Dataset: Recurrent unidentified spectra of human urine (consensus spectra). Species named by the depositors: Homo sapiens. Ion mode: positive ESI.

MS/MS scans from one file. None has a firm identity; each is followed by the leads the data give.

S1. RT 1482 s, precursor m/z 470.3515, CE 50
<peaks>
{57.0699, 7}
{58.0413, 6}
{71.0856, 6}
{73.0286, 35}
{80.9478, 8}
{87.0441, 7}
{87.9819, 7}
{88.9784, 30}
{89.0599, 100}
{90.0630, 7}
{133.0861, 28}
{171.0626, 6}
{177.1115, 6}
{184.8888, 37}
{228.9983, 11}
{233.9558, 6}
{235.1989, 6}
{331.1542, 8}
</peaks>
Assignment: By mass alone: 133.0861 C6H13O3+, 89.0599 C4H9O2+, 87.0441 C4H7O2+, 73.0286 C3H5O2+, 71.0856 C5H11+, 57.0699 C4H9+.

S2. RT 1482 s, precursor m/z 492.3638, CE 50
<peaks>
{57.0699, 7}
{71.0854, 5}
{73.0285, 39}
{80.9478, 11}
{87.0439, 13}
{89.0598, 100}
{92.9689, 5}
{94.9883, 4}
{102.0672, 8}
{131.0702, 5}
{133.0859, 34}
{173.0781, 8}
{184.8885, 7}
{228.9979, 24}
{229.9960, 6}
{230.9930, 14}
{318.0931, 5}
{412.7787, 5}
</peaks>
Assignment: By mass alone: 133.0859 C6H13O3+, 131.0702 C6H11O3+, 89.0598 C4H9O2+, 87.0439 C4H7O2+, 73.0285 C3H5O2+, 57.0699 C4H9+.

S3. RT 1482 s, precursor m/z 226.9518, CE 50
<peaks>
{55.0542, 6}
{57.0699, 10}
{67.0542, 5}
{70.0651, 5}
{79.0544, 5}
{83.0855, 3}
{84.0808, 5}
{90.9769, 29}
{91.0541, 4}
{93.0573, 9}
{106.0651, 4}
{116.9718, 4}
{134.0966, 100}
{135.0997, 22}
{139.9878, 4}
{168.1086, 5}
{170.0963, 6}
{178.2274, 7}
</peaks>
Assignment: No confident match or formula.

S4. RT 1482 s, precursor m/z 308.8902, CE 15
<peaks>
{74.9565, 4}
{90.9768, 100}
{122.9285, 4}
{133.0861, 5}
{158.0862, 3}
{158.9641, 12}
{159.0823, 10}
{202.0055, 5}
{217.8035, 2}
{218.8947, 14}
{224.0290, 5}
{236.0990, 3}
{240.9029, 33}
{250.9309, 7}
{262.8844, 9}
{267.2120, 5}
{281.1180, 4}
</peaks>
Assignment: Likely inorganic or metal-containing ion. Confidence 0.80.

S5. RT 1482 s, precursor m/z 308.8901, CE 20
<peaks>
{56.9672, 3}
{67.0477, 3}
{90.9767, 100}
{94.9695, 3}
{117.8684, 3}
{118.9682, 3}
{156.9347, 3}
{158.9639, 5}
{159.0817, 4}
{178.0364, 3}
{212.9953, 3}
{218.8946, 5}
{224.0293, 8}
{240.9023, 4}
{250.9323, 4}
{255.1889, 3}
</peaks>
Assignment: Likely inorganic or metal-containing ion. Confidence 0.80.

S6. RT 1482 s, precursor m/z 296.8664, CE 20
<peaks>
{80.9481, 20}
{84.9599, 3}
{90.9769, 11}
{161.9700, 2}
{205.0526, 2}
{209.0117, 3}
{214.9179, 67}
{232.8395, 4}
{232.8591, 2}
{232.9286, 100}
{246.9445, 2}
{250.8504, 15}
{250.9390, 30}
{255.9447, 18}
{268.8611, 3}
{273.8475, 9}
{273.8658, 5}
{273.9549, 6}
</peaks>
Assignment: Likely inorganic or metal-containing ion. Confidence 0.80.

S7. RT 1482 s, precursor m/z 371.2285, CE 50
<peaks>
{80.9480, 7}
{89.0599, 100} (C4H9O2+)
{110.1440, 6}
{184.8887, 14}
{193.0446, 9}
{221.0567, 15}
{243.3089, 6}
{250.2582, 6}
{271.2716, 7}
{271.9718, 6}
</peaks>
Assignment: Tentatively Octaethylene glycol, OCCOCCOCCOCCOCCOCCOCCOCCO (C16H34O9, [M+H]+). Confidence 0.66.
Chance of each structure for C16H34O9 [M+H]+: Octaethylene glycol, OCCOCCOCCOCCOCCOCCOCCOCCO 0.66 | something else 0.34

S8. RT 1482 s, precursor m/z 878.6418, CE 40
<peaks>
{80.0970, 3}
{87.0443, 17} (C4H7O2+)
{89.0599, 100} (C4H9O2+)
{95.0126, 3}
{117.0912, 4} (C6H13O2+)
{133.0861, 25} (C6H13O3+)
{154.0630, 3}
{218.2358, 4}
{228.9986, 6} (C8H5O8+)
{236.2816, 3}
{247.1522, 3}
{292.0545, 3}
{367.1374, 4}
{427.3618, 3}
{562.9476, 3}
{639.0974, 3}
{669.8007, 3}
{802.4413, 4}
</peaks>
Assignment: Tentative composition C43H92NO16+. Confidence 0.62.
Chance of each structure for C43H88O16 [M+NH4]+: CCCCCCCCCCCCCOCCOCCOCCOCCOCCOCCOCCOCCOCCOCCOCCOCCOCCOCCOCCO 0.34 | something else 0.66

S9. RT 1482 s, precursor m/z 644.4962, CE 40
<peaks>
{54.9322, 4}
{57.0701, 41} (C4H9+)
{71.0859, 29} (C5H11+)
{73.0649, 11} (C4H9O+)
{80.9481, 9}
{82.9452, 5}
{85.1013, 15} (C6H13+)
{87.0442, 8} (C4H7O2+)
{89.0601, 100} (C4H9O2+)
{90.9769, 5}
{107.1297, 4}
{117.0914, 6} (C6H13O2+)
{133.0863, 32} (C6H13O3+)
{178.2278, 6}
{258.1077, 4}
{336.3456, 7}
{461.5324, 4}
{531.1777, 4}
</peaks>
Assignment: [M+NH4]+ of C32H66O11; a weak lead is CCCCCCCCCCCCOCCOCCOCCOCCOCCOCCOCCOCCOCCOCCO or something close to it. Class: Organooxygen compounds. Confidence 0.50.
Chance of each structure for C32H66O11 [M+NH4]+: CCCCCCCCCCCCOCCOCCOCCOCCOCCOCCOCCOCCOCCOCCO 0.50 | something else 0.50

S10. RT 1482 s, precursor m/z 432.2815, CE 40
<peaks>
{80.9480, 12}
{87.0440, 2}
{89.0601, 100} (C4H9O2+ (piece *CCOCCO))
{90.9768, 4}
{95.0363, 4}
{96.9459, 2}
{126.0911, 4}
{133.0865, 28} (C6H13O3+ (piece *CCOCCOCCO))
{135.8609, 2}
{138.1794, 2}
{181.8744, 2}
{211.1947, 4}
{226.1504, 4}
{252.9910, 4}
{305.7463, 4}
{308.3180, 3}
{387.9131, 4}
</peaks>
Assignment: Likely Nonaethylene glycol, OCCOCCOCCOCCOCCOCCOCCOCCOCCO (C18H38O10, [M+NH4]+). Class: Organooxygen compounds. This scan alone may not settle the call. Confidence 0.70.
Chance of each structure for C18H38O10 [M+NH4]+: Nonaethylene glycol, OCCOCCOCCOCCOCCOCCOCCOCCOCCO 0.70 | something else 0.30

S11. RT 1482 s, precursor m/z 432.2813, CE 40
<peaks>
{80.9480, 12}
{82.9451, 4}
{87.0442, 5} (C4H7O2+)
{89.0600, 100} (C4H9O2+ (piece *CCOCCO))
{90.9767, 5}
{113.0689, 3}
{130.0861, 3}
{133.0862, 28} (C6H13O3+ (piece *CCOCCOCCO))
{169.1565, 3}
{191.8566, 3}
{209.1075, 3}
{237.9180, 3}
{240.7392, 3}
{273.9897, 3}
{378.4061, 3}
{400.1676, 3}
</peaks>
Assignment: Likely Nonaethylene glycol, OCCOCCOCCOCCOCCOCCOCCOCCOCCO (C18H38O10, [M+NH4]+). Class: Organooxygen compounds. This scan alone may not settle the call. Confidence 0.70.
Chance of each structure for C18H38O10 [M+NH4]+: Nonaethylene glycol, OCCOCCOCCOCCOCCOCCOCCOCCOCCO 0.70 | something else 0.30

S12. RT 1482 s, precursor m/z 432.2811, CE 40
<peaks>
{80.9480, 21}
{82.9449, 4}
{87.0440, 7} (C4H7O2+)
{89.0599, 100} (C4H9O2+ (piece *CCOCCO))
{90.0776, 3}
{90.9767, 23}
{133.0860, 18} (C6H13O3+ (piece *CCOCCOCCO))
{184.8889, 8}
{198.9877, 5}
{202.9826, 4}
{213.2027, 3}
{216.9986, 5}
{224.0288, 5}
{228.9982, 50}
{251.9242, 3}
{321.3701, 3}
{359.4025, 3}
{406.9298, 3}
</peaks>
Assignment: Likely Nonaethylene glycol, OCCOCCOCCOCCOCCOCCOCCOCCOCCO (C18H38O10, [M+NH4]+). Class: Organooxygen compounds. Confidence 0.74.
Chance of each structure for C18H38O10 [M+NH4]+: Nonaethylene glycol, OCCOCCOCCOCCOCCOCCOCCOCCOCCO 0.74 | something else 0.26

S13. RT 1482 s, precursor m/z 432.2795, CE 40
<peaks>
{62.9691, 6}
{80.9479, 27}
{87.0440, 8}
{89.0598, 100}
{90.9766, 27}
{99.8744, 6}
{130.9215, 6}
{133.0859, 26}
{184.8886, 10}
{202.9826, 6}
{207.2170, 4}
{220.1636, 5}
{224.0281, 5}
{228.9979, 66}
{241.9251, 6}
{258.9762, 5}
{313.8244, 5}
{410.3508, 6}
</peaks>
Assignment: Likely Nonaethylene glycol, OCCOCCOCCOCCOCCOCCOCCOCCOCCO (C18H38O10, [M+NH4]+).

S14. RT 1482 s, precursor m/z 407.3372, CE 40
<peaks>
{57.0700, 37} (C4H9+)
{64.9774, 6}
{69.0699, 5} (C5H9+)
{71.0857, 31} (C5H11+)
{73.0649, 7} (C4H9O+)
{80.9478, 9}
{85.1012, 13} (C6H13+)
{87.9882, 5}
{89.0599, 100}
{90.9766, 11}
{133.0859, 15}
{173.0786, 8}
{184.8888, 18}
{185.8890, 6}
{200.8631, 7}
{228.9983, 13}
{230.9927, 6}
{264.0019, 5}
</peaks>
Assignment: Tentative composition C22H47O6+. This spectrum alone may not be enough to confirm it. Confidence 0.64.
Chance of each structure for C22H46O6 [M+H]+: Laureth-5, CCCCCCCCCCCCOCCOCCOCCOCCOCCO 0.07 | CCCCCCCCCCC(C)OCCOCCOCCOCCOCCO 0.05 | something else 0.88

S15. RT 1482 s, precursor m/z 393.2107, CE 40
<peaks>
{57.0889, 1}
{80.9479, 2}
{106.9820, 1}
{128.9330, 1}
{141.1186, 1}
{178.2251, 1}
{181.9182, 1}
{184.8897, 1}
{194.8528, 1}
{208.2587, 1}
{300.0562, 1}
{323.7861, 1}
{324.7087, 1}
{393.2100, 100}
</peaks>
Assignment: Composition C16H34NaO9+; not identified further. This scan alone may not settle the call.

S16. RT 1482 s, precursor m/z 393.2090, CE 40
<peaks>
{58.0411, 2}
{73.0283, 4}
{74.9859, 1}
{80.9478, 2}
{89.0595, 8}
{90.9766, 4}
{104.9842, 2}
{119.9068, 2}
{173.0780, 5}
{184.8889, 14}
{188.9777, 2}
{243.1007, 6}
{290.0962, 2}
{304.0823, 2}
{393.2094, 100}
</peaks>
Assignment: C16H34NaO9+; most likely C16H34O9 as [M+Na]+. No structure assigned.

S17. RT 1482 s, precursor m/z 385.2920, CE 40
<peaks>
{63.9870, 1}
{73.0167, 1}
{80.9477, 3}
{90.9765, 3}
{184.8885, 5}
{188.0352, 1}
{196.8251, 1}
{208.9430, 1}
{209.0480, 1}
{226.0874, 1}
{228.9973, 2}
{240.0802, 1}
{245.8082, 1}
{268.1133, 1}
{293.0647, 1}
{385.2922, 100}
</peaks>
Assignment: Tentative composition C20H42NaO5+. Another ion of the same compound would help confirm this.

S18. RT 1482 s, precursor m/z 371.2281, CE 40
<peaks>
{61.9087, 4}
{80.9480, 11}
{87.0441, 7} (C4H7O2+)
{89.0600, 100} (C4H9O2+ (piece *CCOCCO))
{90.9769, 7}
{91.0578, 3}
{115.0898, 4}
{130.0870, 4}
{133.0860, 15} (C6H13O3+ (piece *CCOCCOCCO))
{137.0228, 4}
{211.0042, 4}
{324.1014, 4}
</peaks>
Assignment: Likely Octaethylene glycol, OCCOCCOCCOCCOCCOCCOCCOCCO (C16H34O9, [M+H]+). Class: Organooxygen compounds. Confidence 0.79.
Chance of each structure for C16H34O9 [M+H]+: Octaethylene glycol, OCCOCCOCCOCCOCCOCCOCCOCCO 0.79 | something else 0.21

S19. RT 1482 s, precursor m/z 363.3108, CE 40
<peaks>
{57.0700, 27} (C4H9+)
{71.0857, 28} (C5H11+)
{80.9478, 9}
{85.1012, 9} (C6H13+)
{85.8636, 6}
{89.0598, 66}
{90.9768, 100}
{94.0552, 6}
{100.0056, 5}
{133.0855, 10}
{157.9136, 6}
{158.9641, 10}
{162.9476, 6}
{226.9977, 17}
{260.8114, 3}
{260.9464, 6}
{262.8484, 5}
{347.9247, 6}
</peaks>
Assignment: Tentative composition C20H43O5+. Another ion of the same compound would help confirm this. Confidence 0.78.

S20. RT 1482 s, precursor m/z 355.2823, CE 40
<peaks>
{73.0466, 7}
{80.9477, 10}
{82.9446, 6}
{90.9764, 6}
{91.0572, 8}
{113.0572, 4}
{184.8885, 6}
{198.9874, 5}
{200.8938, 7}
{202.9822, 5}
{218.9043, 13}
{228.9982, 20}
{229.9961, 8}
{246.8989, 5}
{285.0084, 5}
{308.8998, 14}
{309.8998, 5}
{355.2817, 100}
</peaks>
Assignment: Likely siloxane background ion. This scan alone may not settle the call. Confidence 0.93.

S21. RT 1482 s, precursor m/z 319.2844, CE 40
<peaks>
{57.0700, 90} (C4H9+)
{57.9511, 5}
{71.0857, 47} (C5H11+)
{80.9477, 6}
{85.1009, 12} (C6H13+)
{89.0598, 100}
{129.8620, 6}
{130.0862, 9}
{136.9915, 6}
{165.1330, 6}
{178.2274, 16}
{184.8885, 6}
{207.0154, 7}
{218.9146, 6}
{281.2169, 5}
{282.3420, 6}
{308.6888, 6}
</peaks>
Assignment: C18H39O4+; most likely C18H38O4 as [M+H]+. No structure assigned. This scan alone may not settle the call. Confidence 0.84.
Chance of each structure for C18H38O4 [M+H]+: Triethylene Glycol Monododecyl Ether, CCCCCCCCCCCCOCCOCCOCCO 0.25 | 1-[2-[2-(2-butoxyethoxy)ethoxy]ethoxy]octane, CCCCCCCCOCCOCCOCCOCCCC 0.03 | something else 0.72

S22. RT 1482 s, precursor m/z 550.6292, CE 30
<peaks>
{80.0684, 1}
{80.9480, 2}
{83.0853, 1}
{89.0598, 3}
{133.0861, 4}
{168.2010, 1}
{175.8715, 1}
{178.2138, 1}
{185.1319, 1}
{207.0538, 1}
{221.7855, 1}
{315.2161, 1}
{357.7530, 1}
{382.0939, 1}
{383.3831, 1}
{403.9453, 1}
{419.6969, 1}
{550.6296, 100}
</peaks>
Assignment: Tentative composition C38H80N+.

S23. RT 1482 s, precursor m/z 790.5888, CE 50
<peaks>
{87.0440, 19} (C4H7O2+)
{89.0600, 100} (C4H9O2+)
{123.1428, 5}
{132.0076, 6}
{133.0858, 15} (C6H13O3+)
{158.9216, 7}
{164.0320, 6}
{184.8898, 4}
{185.9421, 6}
{362.1047, 7}
{419.9435, 7}
{441.6861, 7}
{498.6626, 7}
{529.7822, 6}
{680.7900, 6}
{694.4973, 6}
{741.0947, 7}
{770.1010, 6}
</peaks>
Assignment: Tentative composition C39H84NO14+. This spectrum alone may not be enough to confirm it. Confidence 0.65.
Chance of each structure for C39H80O14 [M+NH4]+: CCCCCCCCCCCCCOCCOCCOCCOCCOCCOCCOCCOCCOCCOCCOCCOCCOCCO 0.14 | CC(C)CCCCCCCCCCOCCOCCOCCOCCOCCOCCOCCOCCOCCOCCOCCOCCOCCO 0.03 | something else 0.83

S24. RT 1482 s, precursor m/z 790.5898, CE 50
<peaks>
{75.0080, 3}
{87.0443, 19} (C4H7O2+)
{89.0599, 100} (C4H9O2+)
{117.0918, 3}
{130.0863, 5}
{133.0861, 16} (C6H13O3+)
{171.1275, 3}
{178.2250, 5}
{181.8045, 3}
{184.8889, 4}
{228.9976, 4} (C8H5O8+)
{343.8328, 3}
{474.1187, 3}
{478.6901, 3}
{538.4509, 3}
{573.5375, 3}
{609.3891, 3}
{609.8079, 3}
</peaks>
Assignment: Tentative composition C39H84NO14+. Confidence 0.58.
Chance of each structure for C39H80O14 [M+NH4]+: CCCCCCCCCCCCCOCCOCCOCCOCCOCCOCCOCCOCCOCCOCCOCCOCCOCCO 0.47 | something else 0.53

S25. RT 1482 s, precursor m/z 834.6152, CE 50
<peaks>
{87.0441, 20} (C4H7O2+)
{89.0599, 100} (C4H9O2+)
{107.9662, 3}
{133.0858, 14} (C6H13O3+)
{184.8886, 5}
{204.8335, 3}
{228.9979, 3}
{262.2067, 3}
{434.8339, 3}
{461.8595, 3}
{473.5201, 3}
{622.8795, 3}
{656.1296, 4}
{672.2692, 3}
{689.5590, 3}
{711.9177, 3}
{754.8123, 3}
{770.5800, 3}
</peaks>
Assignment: [M+NH4]+ of C41H84O15; a weak lead is CCCCCCCCCCCCCOCCOCCOCCOCCOCCOCCOCCOCCOCCOCCOCCOCCOCCOCCO or something close to it. Confidence 0.63.
Chance of each structure for C41H84O15 [M+NH4]+: CCCCCCCCCCCCCOCCOCCOCCOCCOCCOCCOCCOCCOCCOCCOCCOCCOCCOCCO 0.63 | something else 0.37
